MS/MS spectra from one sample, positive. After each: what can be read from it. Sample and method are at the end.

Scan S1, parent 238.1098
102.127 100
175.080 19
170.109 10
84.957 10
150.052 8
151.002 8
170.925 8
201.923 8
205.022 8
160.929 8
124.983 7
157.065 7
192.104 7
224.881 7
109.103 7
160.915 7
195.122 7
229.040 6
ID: Fragments with one fitting formula: 109.103 C8H13+. Observed at 1.1 min.

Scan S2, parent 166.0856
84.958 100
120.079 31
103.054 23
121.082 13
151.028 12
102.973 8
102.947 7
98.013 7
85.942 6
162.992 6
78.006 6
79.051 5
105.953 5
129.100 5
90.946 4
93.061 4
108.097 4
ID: Tentative composition C9H12NO2+. This scan alone may not settle the call. Much of the strong signal is not assigned to this ion. Observed at 1.3 min.

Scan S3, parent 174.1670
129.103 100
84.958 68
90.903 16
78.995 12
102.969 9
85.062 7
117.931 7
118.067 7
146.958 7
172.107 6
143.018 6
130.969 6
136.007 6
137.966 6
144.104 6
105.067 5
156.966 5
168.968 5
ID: No confident match or formula. Observed at 1.4 min.

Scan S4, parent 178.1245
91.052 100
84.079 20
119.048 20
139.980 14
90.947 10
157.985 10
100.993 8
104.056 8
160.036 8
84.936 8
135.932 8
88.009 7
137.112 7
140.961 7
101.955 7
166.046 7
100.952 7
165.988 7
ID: Composition C11H16NO+; not identified further. This scan alone may not settle the call. Much of the strong signal is not assigned to this ion. Observed at 2.4 min.

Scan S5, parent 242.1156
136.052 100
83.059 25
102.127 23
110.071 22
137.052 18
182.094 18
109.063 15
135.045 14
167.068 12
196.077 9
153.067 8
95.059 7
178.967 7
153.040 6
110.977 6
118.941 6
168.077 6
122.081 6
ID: Mass differences fit C2H4O2 to 182.094. Fragments with one fitting formula: 122.081 C4H12NO3+. Observed at 2.4 min.

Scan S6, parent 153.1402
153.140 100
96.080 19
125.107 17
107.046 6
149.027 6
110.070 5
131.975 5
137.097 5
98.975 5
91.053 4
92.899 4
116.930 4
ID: Tentative composition C9H17N2+. Observed at 2.4 min.

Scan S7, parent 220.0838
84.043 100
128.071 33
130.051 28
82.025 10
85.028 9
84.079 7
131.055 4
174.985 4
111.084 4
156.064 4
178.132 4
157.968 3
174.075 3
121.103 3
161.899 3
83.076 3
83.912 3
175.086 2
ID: Unassigned. Observed at 2.5 min.

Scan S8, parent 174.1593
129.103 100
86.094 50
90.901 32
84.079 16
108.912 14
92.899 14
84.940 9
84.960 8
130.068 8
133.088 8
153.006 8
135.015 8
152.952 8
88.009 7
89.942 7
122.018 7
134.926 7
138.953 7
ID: Tentative composition C8H20N3O+. This scan alone may not settle the call. Much of the strong signal is not assigned to this ion. Observed at 2.8 min.

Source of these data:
Acquired on: maXis
Method: maXis Q-ToF LC-MS/MS
Material: synthetic conjugated bile acid mixture (bile acids CA, CDCA, DCA, HDCA, UDCA, muricholic acids with amino acids)
Run type: standard
Project: Synthetic Conjugated Bile Acid Mixtures qtof
MassIVE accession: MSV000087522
